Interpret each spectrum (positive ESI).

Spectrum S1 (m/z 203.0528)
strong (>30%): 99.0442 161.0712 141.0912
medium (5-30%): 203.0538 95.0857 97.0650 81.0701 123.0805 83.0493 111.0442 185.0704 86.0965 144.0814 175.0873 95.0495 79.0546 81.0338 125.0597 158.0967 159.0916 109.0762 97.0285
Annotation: Best ion formula, uncertain: C6H12NaO6+. A better scan would help confirm this. tR 0.7 min.

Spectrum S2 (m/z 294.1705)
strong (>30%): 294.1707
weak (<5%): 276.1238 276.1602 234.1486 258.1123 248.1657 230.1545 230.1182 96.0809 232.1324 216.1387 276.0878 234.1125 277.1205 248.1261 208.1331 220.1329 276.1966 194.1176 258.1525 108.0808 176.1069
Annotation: Ion formula C16H24NO4+; adduct and structure open. A better scan would help confirm this. Confidence 0.97. tR 0.7 min.
Peaks: 294.1707: precursor; 276.1602: C16H22NO3+ loss of H2O; 248.1657: C15H22NO2+ loss of CH2O2; 234.1486: C14H20NO2+ loss of C2H4O2; 234.1125: C13H16NO3+ loss of C3H8O; 232.1324: C14H18NO2+ loss of C2H6O2; 230.1545: C15H20NO+ loss of CH2O2 + H2O; 230.1182: C14H16NO2+ loss of C2H8O2; 220.1329: C13H18NO2+ loss of C3H6O2; 216.1387: C14H18NO+ loss of C2H6O3; 208.1331: C12H18NO2+ loss of C4H6O2; 194.1176: C11H16NO2+; 176.1069: C11H14NO+; 108.0808: C7H10N+; 96.0809: C6H10N+

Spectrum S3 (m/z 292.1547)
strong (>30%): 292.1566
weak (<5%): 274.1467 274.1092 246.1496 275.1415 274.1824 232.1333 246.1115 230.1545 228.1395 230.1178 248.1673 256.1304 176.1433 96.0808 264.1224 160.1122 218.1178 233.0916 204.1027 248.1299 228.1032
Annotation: Precursor loses C2H4 to 264.1224, CH2O2 to 246.1496, C2H4O2 to 232.1333, CH2O2 + H2O to 228.1395. Small ions: 160.1122 C11H14N+, 96.0808 C6H10N+. Formula: undetermined. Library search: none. tR 0.7 min.

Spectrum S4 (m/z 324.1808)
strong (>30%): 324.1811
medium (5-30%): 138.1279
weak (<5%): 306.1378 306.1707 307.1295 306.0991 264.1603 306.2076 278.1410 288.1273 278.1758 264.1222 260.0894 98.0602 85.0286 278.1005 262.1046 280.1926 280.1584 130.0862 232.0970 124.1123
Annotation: Best ion formula, uncertain: C17H26NO5+. A better scan would help confirm this. Confidence 0.83. tR 0.7 min.
Peaks: 324.1811: precursor; 306.1707: C17H24NO4+ loss of H2O; 278.1758: C16H24NO3+ loss of CH2O2; 264.1603: C15H22NO3+ loss of C2H4O2; 138.1279: C9H16N+; 130.0862: C6H12NO2+; 124.1123: C8H14N+; 98.0602: C5H8NO+; 85.0286: C4H5O2+
Candidates, with the chance of each: Tenulin, CC1CC2OC(=O)C3(C)C2C(OC3(C)O)C2(C)C(=O)C=CC12 as [M+NH4]+: 0.06; 17-hydroxylated guignardone A, C=C(CO)C1CCC2(C)OC3=C(CC12)C(=O)C1(O)COC3C1 as [M+NH4]+: 0.05; Alloxydim, C=CCON=C(CCC)C1=C(O)C(C(=O)OC)C(C)(C)CC1=O as [M+H]+: 0.04; something else: 0.85

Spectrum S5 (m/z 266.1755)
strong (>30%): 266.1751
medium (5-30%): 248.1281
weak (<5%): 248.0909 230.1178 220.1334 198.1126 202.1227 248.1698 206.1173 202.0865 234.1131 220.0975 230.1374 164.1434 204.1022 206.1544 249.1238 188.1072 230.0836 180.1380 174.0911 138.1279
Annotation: Ion formula C15H24NO3+; adduct and structure open. A better scan would help confirm this. tR 0.7 min.

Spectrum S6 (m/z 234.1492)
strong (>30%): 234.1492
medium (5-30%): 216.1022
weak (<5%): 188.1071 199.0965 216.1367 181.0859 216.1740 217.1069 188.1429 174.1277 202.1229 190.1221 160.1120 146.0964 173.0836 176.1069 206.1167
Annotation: Ion formula C14H20NO2+; adduct and structure open. tR 0.7 min.

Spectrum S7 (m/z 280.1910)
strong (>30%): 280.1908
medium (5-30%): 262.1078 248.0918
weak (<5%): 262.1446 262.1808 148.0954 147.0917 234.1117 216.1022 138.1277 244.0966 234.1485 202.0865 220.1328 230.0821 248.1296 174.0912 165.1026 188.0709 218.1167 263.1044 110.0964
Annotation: Ion formula C16H26NO3+; adduct and structure open. A better scan would help confirm this. tR 0.7 min.

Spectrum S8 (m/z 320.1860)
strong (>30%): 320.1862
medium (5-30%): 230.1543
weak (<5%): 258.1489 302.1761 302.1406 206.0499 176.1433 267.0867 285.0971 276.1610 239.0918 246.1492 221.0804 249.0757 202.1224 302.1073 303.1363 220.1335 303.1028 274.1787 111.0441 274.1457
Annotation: Best ion formula, uncertain: C18H26NO4+. Confidence 0.85. tR 0.7 min.
Peaks: 320.1862: precursor; 302.1761: C18H24NO3+ loss of H2O; 258.1489: C16H20NO2+ loss of C2H6O2; 246.1492: C15H20NO2+ loss of C3H6O2; 230.1543: C15H20NO+ loss of C3H6O3; 221.0804: C12H13O4+ loss of C6H13N; 220.1335: C13H18NO2+; 202.1224: C13H16NO+; 176.1433: C12H18N+; 111.0441: C6H7O2+

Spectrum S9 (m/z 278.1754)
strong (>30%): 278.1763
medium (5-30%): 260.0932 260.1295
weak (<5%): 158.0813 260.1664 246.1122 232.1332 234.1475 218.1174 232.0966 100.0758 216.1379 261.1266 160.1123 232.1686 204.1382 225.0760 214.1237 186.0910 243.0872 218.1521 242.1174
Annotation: Best ion formula, uncertain: C16H24NO3+. A better scan would help confirm this. tR 0.7 min.

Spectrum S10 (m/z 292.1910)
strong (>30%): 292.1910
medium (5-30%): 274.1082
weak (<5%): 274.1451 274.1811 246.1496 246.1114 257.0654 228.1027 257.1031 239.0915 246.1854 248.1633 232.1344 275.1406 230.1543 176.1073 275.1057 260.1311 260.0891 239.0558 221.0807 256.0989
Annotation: Best ion formula, uncertain: C17H26NO3+. A better scan would help confirm this. tR 0.7 min.

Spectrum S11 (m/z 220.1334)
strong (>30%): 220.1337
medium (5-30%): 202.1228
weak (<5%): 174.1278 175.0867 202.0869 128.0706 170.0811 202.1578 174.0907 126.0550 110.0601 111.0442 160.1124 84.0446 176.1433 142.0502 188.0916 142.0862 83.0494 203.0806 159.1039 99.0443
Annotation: Ion C13H18NO2+, likely [M+H]+ of C13H17NO2; structure open. Confidence 0.79. tR 0.7 min.
Peaks: 220.1337: precursor; 202.1228: C13H16NO+ loss of H2O; 176.1433: C12H18N+ loss of CO2; 174.1278: C12H16N+ loss of CH2O2; 174.0907: C11H12NO+ loss of C2H6O; 160.1124: C11H14N+ loss of C2H4O2; 142.0862: C7H12NO2+ loss of C6H6; 128.0706: C6H10NO2+ loss of C7H8; 126.0550: C6H8NO2+ loss of C7H10; 111.0442: C6H7O2+; 110.0601: C6H8NO+; 99.0443: C5H7O2+; 84.0446: C4H6NO+; 83.0494: C5H7O+

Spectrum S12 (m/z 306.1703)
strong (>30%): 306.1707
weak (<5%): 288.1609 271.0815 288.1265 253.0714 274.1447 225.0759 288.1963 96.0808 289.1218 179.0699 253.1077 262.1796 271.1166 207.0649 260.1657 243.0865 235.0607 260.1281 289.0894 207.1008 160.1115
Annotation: Ion formula C17H24NO4+; adduct and structure open. Confidence 0.91. tR 0.7 min.
Peaks: 306.1707: precursor; 274.1447: C16H20NO3+ loss of CH4O; 262.1796: C16H24NO2+ loss of CO2; 260.1657: C16H22NO2+ loss of CH2O2; 260.1281: C15H18NO3+ loss of C2H6O; 207.1008: C12H15O3+ loss of C5H9NO; 207.0649: C11H11O4+ loss of C6H13N; 179.0699: C10H11O3+; 160.1115: C11H14N+; 96.0808: C6H10N+

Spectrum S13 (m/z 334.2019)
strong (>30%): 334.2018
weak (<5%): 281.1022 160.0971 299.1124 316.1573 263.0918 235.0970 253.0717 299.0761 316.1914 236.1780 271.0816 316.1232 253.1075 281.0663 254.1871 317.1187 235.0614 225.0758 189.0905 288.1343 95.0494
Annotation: Best ion formula, uncertain: C19H28NO4+. A better scan would help confirm this. tR 0.7 min.

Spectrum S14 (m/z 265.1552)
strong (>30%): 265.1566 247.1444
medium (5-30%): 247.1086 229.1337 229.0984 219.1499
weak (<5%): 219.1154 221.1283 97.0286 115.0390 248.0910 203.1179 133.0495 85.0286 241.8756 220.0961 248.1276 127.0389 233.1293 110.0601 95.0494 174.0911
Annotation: Precursor loses H2O to 247.1444, 2 H2O to 229.1337, CH2O2 to 219.1499. Small ions: 115.0390 C5H7O3+, 97.0286 C5H5O2+, 85.0286 C4H5O2+. Formula: undetermined. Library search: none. tR 0.8 min.

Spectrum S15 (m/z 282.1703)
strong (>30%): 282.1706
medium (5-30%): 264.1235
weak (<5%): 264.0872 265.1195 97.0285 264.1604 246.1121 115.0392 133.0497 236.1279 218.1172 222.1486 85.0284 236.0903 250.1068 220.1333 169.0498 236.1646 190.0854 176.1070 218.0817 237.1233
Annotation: Ion formula C15H24NO4+; adduct and structure open. A better scan would help confirm this. tR 0.8 min.

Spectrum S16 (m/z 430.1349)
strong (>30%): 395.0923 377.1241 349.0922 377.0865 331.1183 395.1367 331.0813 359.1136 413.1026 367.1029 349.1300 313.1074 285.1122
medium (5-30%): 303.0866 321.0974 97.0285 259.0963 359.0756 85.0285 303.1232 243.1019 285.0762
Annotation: Ion C18H24NO11+, likely [M+NH4]+ of C18H20O11; structure open. Confidence 0.94. tR 0.8 min.
Peaks: 377.0865: C18H17O9+ loss of 2 H2O + NH3; 367.1029: C17H19O9+ loss of CH5NO2; 359.0756: C18H15O8+ loss of H9NO3; 349.0922: C17H17O8+ loss of CH7NO3; 331.0813: C17H15O7+ loss of CH9NO4; 321.0974: C16H17O7+; 303.1232: C17H19O5+; 303.0866: C16H15O6+; 285.1122: C17H17O4+; 285.0762: C16H13O5+; 259.0963: C15H15O4+; 243.1019: C15H15O3+; 97.0285: C5H5O2+; 85.0285: C4H5O2+

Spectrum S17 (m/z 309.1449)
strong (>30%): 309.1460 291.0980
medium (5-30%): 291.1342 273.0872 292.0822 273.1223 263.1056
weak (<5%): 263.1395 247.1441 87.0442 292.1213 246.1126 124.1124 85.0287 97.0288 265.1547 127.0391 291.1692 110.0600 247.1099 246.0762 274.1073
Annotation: Ion formula C15H21N2O5+; adduct and structure open. A better scan would help confirm this. Confidence 0.96. tR 0.8 min.
Peaks: 309.1460: precursor; 291.1342: C15H19N2O4+ loss of H2O; 274.1073: C15H16NO4+ loss of H2O + NH3; 265.1547: C14H21N2O3+ loss of CO2; 263.1395: C14H19N2O3+ loss of CH2O2; 247.1441: C14H19N2O2+ loss of CH2O3; 246.1126: C14H16NO3+ loss of CH5NO2; 246.0762: C13H12NO4+ loss of C2H9NO; 127.0391: C6H7O3+; 124.1124: C8H14N+; 110.0600: C6H8NO+; 97.0288: C5H5O2+; 87.0442: C4H7O2+; 85.0287: C4H5O2+

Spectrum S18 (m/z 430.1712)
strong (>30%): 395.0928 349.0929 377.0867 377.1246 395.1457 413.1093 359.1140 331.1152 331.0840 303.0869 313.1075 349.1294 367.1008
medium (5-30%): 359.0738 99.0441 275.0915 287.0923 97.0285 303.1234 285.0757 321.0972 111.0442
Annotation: Ion C19H28NO10+, likely [M+NH4]+ of C19H24O10; structure open. tR 0.8 min.

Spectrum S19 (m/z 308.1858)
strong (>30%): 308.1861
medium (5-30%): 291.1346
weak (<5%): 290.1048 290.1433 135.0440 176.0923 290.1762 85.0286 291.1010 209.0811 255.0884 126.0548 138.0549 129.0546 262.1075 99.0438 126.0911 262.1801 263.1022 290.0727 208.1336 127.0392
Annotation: Ion formula C17H26NO4+; adduct and structure open. A better scan would help confirm this. Confidence 0.94. tR 0.8 min.
Peaks: 308.1861: precursor; 290.1762: C17H24NO3+ loss of H2O; 262.1801: C16H24NO2+ loss of CH2O2; 209.0811: C11H13O4+ loss of C6H13N; 208.1336: C12H18NO2+; 176.0923: C7H14NO4+; 138.0549: C7H8NO2+; 135.0440: C8H7O2+; 129.0546: C6H9O3+; 127.0392: C6H7O3+; 126.0911: C7H12NO+; 126.0548: C6H8NO2+; 99.0438: C5H7O2+; 85.0286: C4H5O2+

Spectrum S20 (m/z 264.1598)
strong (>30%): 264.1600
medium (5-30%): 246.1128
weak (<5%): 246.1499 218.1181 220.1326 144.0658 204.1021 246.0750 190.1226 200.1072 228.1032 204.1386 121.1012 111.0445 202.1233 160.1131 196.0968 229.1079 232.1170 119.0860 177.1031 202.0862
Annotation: Ion C15H22NO3+, likely [M+H]+ of C15H21NO3; structure open. tR 0.8 min.

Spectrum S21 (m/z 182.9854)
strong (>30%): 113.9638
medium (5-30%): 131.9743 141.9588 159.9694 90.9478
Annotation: Reads as inorganic or metal-containing ion. Confidence 0.80. tR 0.8 min.

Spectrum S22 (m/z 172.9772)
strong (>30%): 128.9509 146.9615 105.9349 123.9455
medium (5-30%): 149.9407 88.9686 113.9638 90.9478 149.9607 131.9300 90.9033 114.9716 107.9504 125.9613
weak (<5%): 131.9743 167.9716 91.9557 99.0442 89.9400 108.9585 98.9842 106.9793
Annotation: Reads as inorganic or metal-containing ion. Confidence 0.80. tR 0.8 min.

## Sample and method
Source given for the study: environmental samples
Mass spectrometer: Q Exactive
Study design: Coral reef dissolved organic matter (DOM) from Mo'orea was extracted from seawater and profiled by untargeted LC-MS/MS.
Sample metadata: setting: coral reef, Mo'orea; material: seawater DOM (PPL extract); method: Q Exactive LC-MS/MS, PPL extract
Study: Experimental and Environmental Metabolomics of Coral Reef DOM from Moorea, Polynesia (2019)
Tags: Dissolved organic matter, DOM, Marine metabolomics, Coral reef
